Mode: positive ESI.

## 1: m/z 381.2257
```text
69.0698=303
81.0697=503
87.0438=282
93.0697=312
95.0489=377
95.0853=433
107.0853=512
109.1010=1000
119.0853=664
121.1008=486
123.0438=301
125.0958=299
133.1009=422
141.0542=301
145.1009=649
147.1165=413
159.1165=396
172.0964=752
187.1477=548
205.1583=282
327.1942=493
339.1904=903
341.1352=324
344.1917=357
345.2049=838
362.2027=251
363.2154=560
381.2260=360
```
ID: Neutral losses: H2O to 363.2154, 2 H2O to 345.2049, 3 H2O to 327.1942. By mass alone: 172.0964 C8H14NO3+, 159.1165 C12H15+, 147.1165 C11H15+, 145.1009 C11H13+, 141.0542 C7H9O3+, 133.1009 C10H13+, 125.0958 C8H13O+, 123.0438 C7H7O2+, 121.1008 C9H13+, 119.0853 C9H11+, 109.1010 C8H13+, 107.0853 C8H11+, 95.0853 C7H11+, 95.0489 C6H7O+, 93.0697 C7H9+, 87.0438 C4H7O2+, 81.0697 C6H9+, 69.0698 C5H9+. tR 4.4 min.

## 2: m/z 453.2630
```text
81.0697=382 <C6H9+>
83.0854=250 <C6H11+>
93.0697=274 <C7H9+>
95.0854=383 <C7H11+>
97.0646=302 <C6H9O+>
99.0802=405 <C6H11O+>
107.0853=338 <C8H11+>
109.0646=340 <C7H9O+>
109.1010=380 <C8H13+>
111.0802=482 <C7H11O+>
119.0852=247 <C9H11+>
121.1009=334 <C9H13+>
123.1166=323 <C9H15+>
137.0595=287 <C8H9O2+>
139.1115=267 <C9H15O+>
147.1165=252 <C11H15+>
213.1269=1000 <C15H17O+>
225.1271=269 <C16H17O+>
231.1374=348 <C15H19O2+>
241.1214=265 <C16H17O2+>
253.1203=306
269.1150=269
279.1353=297
417.1826=350
417.2372=320
420.2057=375
435.1927=725
435.2467=584
```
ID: Composition C28H37O5+; not identified further. A better scan would help confirm this. tR 4.5 min.

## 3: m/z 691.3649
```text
156.0780=29
196.0939=1000 <C8H15NNaO3+>
197.0974=42
202.0833=136 <C10H13NNaO2+>
357.1772=630
358.1806=70
```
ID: Best ion formula, uncertain: C36H52N4NaO8+. Likely class: Carboxylic acids and derivatives. tR 4.4 min.

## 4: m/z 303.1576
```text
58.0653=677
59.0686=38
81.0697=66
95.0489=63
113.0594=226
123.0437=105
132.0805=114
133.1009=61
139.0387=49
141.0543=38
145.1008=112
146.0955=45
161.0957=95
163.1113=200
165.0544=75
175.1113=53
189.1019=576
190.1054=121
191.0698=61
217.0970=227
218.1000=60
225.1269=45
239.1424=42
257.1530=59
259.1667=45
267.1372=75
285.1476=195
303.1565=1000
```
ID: Neutral losses: H2O to 285.1476, 2 H2O to 267.1372. By mass alone: 163.1113 C11H15O+, 146.0955 C10H12N+, 145.1008 C11H13+, 141.0543 C7H9O3+, 139.0387 C7H7O3+, 133.1009 C10H13+, 132.0805 C9H10N+, 123.0437 C7H7O2+, 113.0594 C6H9O2+, 95.0489 C6H7O+, 81.0697 C6H9+, 58.0653 C3H8N+. tR 4.5 min.

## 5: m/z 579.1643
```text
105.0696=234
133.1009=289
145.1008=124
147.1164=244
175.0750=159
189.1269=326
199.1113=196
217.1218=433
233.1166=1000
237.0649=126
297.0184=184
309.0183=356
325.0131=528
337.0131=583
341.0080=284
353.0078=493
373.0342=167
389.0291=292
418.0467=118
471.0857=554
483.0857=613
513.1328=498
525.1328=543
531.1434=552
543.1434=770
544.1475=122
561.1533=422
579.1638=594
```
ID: Neutral losses: H2O to 561.1533, 2 H2O to 543.1434, 3 H2O to 525.1328. Formula candidates: C34H27O9+ (score 0.82, explains 94%). Under C34H27O9+: main product ions: 561.1533 C34H25O8+, 543.1434 C34H23O7+, 531.1434 C33H23O7+, 525.1328 C34H21O6+, 513.1328 C33H21O6+, 233.1166 C14H17O3+, 217.1218 C14H17O2+, 199.1113 C14H15O+, 175.0750 C11H11O2+, 147.1164 C11H15+, 145.1008 C11H13+, 133.1009 C10H13+, 105.0696 C8H9+. tR 4.4 min.

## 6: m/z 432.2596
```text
58.0653=756 <C3H8N+>
86.0962=76 <C5H12N+>
115.0863=114 <C5H11N2O+>
132.0804=88 <C9H10N+>
143.0812=67 <C6H11N2O2+>
160.0750=50 <C10H10NO+>
171.1488=238 <C9H19N2O+>
189.1024=97 <C11H13N2O+>
199.1436=256 <C10H19N2O2+>
210.1597=80 <C11H20N3O+>
217.0967=167 <C12H13N2O2+>
238.1544=260 <C12H20N3O2+>
253.0676=51
256.1805=151 <C16H22N3+>
259.1297=66
302.1490=281 <C16H20N3O3+>
312.1698=541 <C18H22N3O2+>
313.1736=65
330.1805=131 <C18H24N3O3+>
355.1531=112
358.2114=113 <C20H28N3O3+ loss of C2H6N2O>
376.0520=65
392.0657=87
397.1580=65
401.1931=91
415.1682=1000
415.2292=679
416.2357=115
```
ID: Composition C22H34N5O4+; not identified further. Likely class: Carboxylic acids and derivatives. tR 4.4 min.

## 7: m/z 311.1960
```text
69.0698=47 <C5H9+>
82.0650=19
86.0962=456 <C5H12N+>
87.0995=11
110.0962=19
115.0752=16
138.1274=67 <C9H16N+>
150.0908=10
152.1067=36 <C9H14NO+>
156.1015=38 <C8H14NO2+>
164.1065=16
180.1014=15
197.1281=37 <C10H17N2O2+>
198.1122=39 <C10H16NO3+>
208.1205=21
209.1285=11
220.1691=244 <C14H22NO+ loss of C2H5NO3>
221.1725=18
238.1797=14
254.1259=21
256.1805=11
265.1906=559 <C15H25N2O2+ loss of CH2O2>
266.1742=126 <C15H24NO3+ loss of CH3NO>
266.1951=26
267.1779=11
283.2010=63 <C15H27N2O3+ loss of CO>
294.1697=14
311.1957=1000 <C16H27N2O4+ (precursor)>
```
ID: Best ion formula, uncertain: C16H27N2O4+. A better scan would help confirm this. tR 4.4 min.

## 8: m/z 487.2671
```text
69.0698=236 <C5H9+>
71.0491=290 <C4H7O+>
74.0963=323
81.0698=354 <C6H9+>
83.0853=241 <C6H11+>
93.0697=204 <C7H9+>
95.0853=289 <C7H11+>
97.0647=322 <C6H9O+>
99.0803=723 <C6H11O+>
107.0854=256 <C8H11+>
109.0647=299 <C7H9O+>
109.1010=255 <C8H13+>
111.0802=380 <C7H11O+>
119.0853=183 <C9H11+>
121.1010=270 <C9H13+>
123.0802=200 <C8H11O+>
123.1165=234 <C9H15+>
137.0595=318 <C8H9O2+>
147.1166=206 <C11H15+>
189.0909=287 <C12H13O2+>
203.1063=182 <C13H15O2+>
241.1220=216 <C16H17O2+>
253.1217=188 <C17H17O2+>
390.0713=825
446.1326=623
451.2459=315 <C28H35O5+ loss of 2 H2O>
469.2653=692
487.2660=1000 <C28H39O7+ (precursor)>
```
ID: Composition C28H39O7+; not identified further. A better scan would help confirm this. tR 4.5 min.

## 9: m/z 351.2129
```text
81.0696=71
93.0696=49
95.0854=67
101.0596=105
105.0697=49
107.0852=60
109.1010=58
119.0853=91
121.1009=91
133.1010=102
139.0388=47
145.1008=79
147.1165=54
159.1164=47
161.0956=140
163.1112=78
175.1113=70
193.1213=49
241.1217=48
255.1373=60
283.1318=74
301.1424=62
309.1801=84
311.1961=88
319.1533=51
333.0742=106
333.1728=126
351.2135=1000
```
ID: By mass alone: 159.1164 C12H15+, 147.1165 C11H15+, 145.1008 C11H13+, 139.0388 C7H7O3+, 133.1010 C10H13+, 121.1009 C9H13+, 119.0853 C9H11+, 109.1010 C8H13+, 107.0852 C8H11+, 105.0697 C8H9+, 101.0596 C5H9O2+, 95.0854 C7H11+, 93.0696 C7H9+, 81.0696 C6H9+. tR 4.5 min.

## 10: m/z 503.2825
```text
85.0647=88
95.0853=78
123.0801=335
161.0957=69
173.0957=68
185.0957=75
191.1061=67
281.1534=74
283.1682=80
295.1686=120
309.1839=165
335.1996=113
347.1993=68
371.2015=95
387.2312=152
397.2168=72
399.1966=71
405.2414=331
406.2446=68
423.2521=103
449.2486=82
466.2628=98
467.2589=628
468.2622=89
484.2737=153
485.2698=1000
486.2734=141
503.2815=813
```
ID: By mass alone: 123.0801 C8H11O+, 95.0853 C7H11+, 85.0647 C5H9O+. tR 4.4 min.

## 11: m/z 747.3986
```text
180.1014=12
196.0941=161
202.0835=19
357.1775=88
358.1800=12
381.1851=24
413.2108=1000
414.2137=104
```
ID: Formula candidates: C46H55N2O7+ (score 0.17, explains 100%). tR 4.4 min.

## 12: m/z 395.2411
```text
81.0697=719 <C6H9+>
93.0697=430 <C7H9+>
95.0489=1000 <C6H7O+>
95.0853=539 <C7H11+>
107.0853=550 <C8H11+>
109.0646=436 <C7H9O+>
109.1009=804 <C8H13+>
113.0958=873 <C7H13O+>
119.0852=508 <C9H11+>
121.0645=336 <C8H9O+>
121.1008=485 <C9H13+>
123.1165=412 <C9H15+>
133.1009=594 <C10H13+>
134.0961=410
145.1008=553 <C11H13+>
147.1164=516 <C11H15+>
157.0491=343 <C7H9O4+>
159.1164=364 <C12H15+>
161.0957=461 <C11H13O+>
173.0957=309 <C12H13O+>
175.1114=375 <C12H15O+>
187.1477=354 <C14H19+>
189.1634=441 <C14H21+>
224.1281=429
289.2154=345 <C19H29O2+>
359.1841=498
377.1953=400
395.2426=396 <C22H35O6+ (precursor)>
```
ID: C22H35O6+; most likely C22H34O6 as [M+H]+. No structure assigned. tR 4.4 min.

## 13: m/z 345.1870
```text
95.0854=11
109.1009=17
123.0437=11
145.1009=41
147.1164=14
157.1008=11
159.1165=37
163.0723=548 <C6H7N6+>
164.0768=17
177.0879=1000 <C7H9N6+>
178.0919=41
187.1478=61
199.1476=12
201.1634=100
207.0984=606
208.1019=30
229.1583=30
239.1244=81 <C9H15N6O2+>
253.1404=38
269.1346=46 <C10H17N6O3+ loss of C3H8O2>
283.1508=29
309.1837=17
327.1945=40
```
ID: Best ion formula, uncertain: C13H25N6O5+. This ion alone may not settle the call. tR 4.4 min.

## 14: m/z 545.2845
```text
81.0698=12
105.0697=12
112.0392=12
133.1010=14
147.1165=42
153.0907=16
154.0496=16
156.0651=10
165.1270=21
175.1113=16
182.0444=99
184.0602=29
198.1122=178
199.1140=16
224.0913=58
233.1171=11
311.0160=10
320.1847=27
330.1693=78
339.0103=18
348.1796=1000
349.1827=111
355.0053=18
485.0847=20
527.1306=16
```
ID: Formula candidates: C29H41N2O8+ (score 0.45, explains 85%). tR 4.4 min.

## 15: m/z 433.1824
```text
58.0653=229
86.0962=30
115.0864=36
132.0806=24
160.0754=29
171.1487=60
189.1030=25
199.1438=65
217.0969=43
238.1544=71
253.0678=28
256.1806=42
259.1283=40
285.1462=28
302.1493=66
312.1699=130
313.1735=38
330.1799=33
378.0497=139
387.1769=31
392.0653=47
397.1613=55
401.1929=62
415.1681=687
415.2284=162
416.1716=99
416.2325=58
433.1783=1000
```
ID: By mass alone: 171.1487 C9H19N2O+, 115.0864 C5H11N2O+, 58.0653 C3H8N+. tR 4.4 min.

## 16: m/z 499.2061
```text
105.0697=56 <C8H9+>
119.0727=143 <C8H9N+•>
131.0727=103 <C9H9N+•>
132.0567=231 <C9H8O+•>
133.1009=83 <C10H13+>
136.0389=77 <C7H6NO2+>
147.1165=70 <C11H15+>
165.0654=1000 <C8H9N2O2+>
166.0691=41
177.0654=269 <C9H9N2O2+>
189.1269=78 <C13H17O+>
193.0603=101 <C9H9N2O3+>
195.0760=780 <C9H11N2O3+>
196.0792=35
199.1115=42 <C14H15O+>
205.0604=141 <C10H9N2O3+>
217.1217=128 <C14H17O2+>
223.0707=476 <C10H11N2O4+>
233.1166=283 <C14H17O3+>
245.0803=36
265.0811=47 <C12H13N2O5+>
293.0762=207 <C13H13N2O6+>
309.0710=59 <C13H13N2O7+>
338.1677=59
439.1485=220 <C23H23N2O7+ loss of C3H8O>
481.1956=735 <C26H29N2O7+ loss of H2O>
482.1983=121
499.2053=699 <C26H31N2O8+ (precursor)>
```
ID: C26H31N2O8+; most likely C26H30N2O8 as [M+H]+. No structure assigned. tR 4.4 min.

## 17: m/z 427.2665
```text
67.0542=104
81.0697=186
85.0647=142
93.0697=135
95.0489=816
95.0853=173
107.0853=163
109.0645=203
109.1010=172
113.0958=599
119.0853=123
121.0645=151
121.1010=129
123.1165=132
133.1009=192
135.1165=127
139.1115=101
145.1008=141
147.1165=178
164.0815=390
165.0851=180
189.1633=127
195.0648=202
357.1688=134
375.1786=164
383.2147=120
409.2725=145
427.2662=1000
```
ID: By mass alone: 147.1165 C11H15+, 145.1008 C11H13+, 139.1115 C9H15O+, 135.1165 C10H15+, 133.1009 C10H13+, 123.1165 C9H15+, 121.1010 C9H13+, 121.0645 C8H9O+, 119.0853 C9H11+, 113.0958 C7H13O+, 109.1010 C8H13+, 109.0645 C7H9O+, 107.0853 C8H11+, 95.0853 C7H11+, 95.0489 C6H7O+, 93.0697 C7H9+, 85.0647 C5H9O+, 81.0697 C6H9+, 67.0542 C5H7+. tR 4.4 min.

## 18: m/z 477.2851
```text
58.0653=860
67.0543=81 <C5H7+>
85.0646=269 <C5H9O+>
86.0963=67
95.0490=78 <C6H7O+>
113.0595=231 <C6H9O2+>
123.0801=87 <C8H11O+>
134.0961=82
173.0957=67 <C12H13O+>
180.1013=87
185.0918=1000
281.1532=112
307.1653=117
309.1836=78
311.1997=125 <C21H27O2+>
327.1947=74 <C21H27O3+>
387.2314=67 <C27H31O2+ loss of H10O5>
401.2314=183 <C24H33O5+ loss of C3H8O2>
405.2416=179 <C27H33O3+ loss of H8O4>
423.2512=361 <C27H35O4+ loss of 3 H2O>
437.2148=108
440.2495=92
441.2617=732 <C27H37O5+ loss of 2 H2O>
442.2661=121
459.1974=117
459.2716=451 <C27H39O6+ loss of H2O>
460.2807=67
477.2815=497 <C27H41O7+ (precursor)>
```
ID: Composition C27H41O7+; not identified further. A better scan would help confirm this. tR 4.4 min.

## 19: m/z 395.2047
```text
81.0698=241 <C6H9+>
93.0697=169 <C7H9+>
95.0490=322 <C6H7O+>
95.0853=240 <C7H11+>
105.0697=168 <C8H9+>
107.0853=258 <C8H11+>
109.1010=354 <C8H13+>
111.0438=172 <C6H7O2+>
119.0853=203 <C9H11+>
121.0646=147 <C8H9O+>
121.1009=169 <C9H13+>
133.1009=182 <C10H13+>
145.1009=234 <C11H13+>
147.1166=181 <C11H15+>
157.0494=190 <C7H9O4+>
157.1005=152 <C12H13+>
159.1165=155 <C12H15+>
161.0957=170 <C11H13O+>
224.1280=246
295.1693=150 <C20H23O2+>
313.1792=153 <C20H25O3+ loss of CH6O4>
330.9892=962
341.1738=306 <C21H25O4+ loss of 3 H2O>
348.9997=898
354.0050=1000
359.1838=434 <C21H27O5+ loss of 2 H2O>
377.1917=282
395.2091=278 <C21H31O7+ (precursor)>
```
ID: C21H31O7+; most likely C21H30O7 as [M+H]+. No structure assigned. A better scan would help confirm this. tR 4.5 min.
Possible structures for C21H30O7 [M+H]+ (probability): Emerone C, Cc1oc(=O)c2c(c1C)OC1(C)C(C2)C(C)C(C)(O)OC1C(O)C(=O)C(C)C, p=0.31 | other, p=0.69

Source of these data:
Species: Alternaria
MS platform: Q Exactive
Study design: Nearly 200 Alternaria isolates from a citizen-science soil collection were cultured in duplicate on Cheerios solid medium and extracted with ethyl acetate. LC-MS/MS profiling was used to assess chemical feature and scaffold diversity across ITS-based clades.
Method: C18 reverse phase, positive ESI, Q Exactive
Material: fungal culture extract
Extract: ethyl acetate
Time: 3 weeks
Project: Chemical and Genetic Fungal Diversity
MassIVE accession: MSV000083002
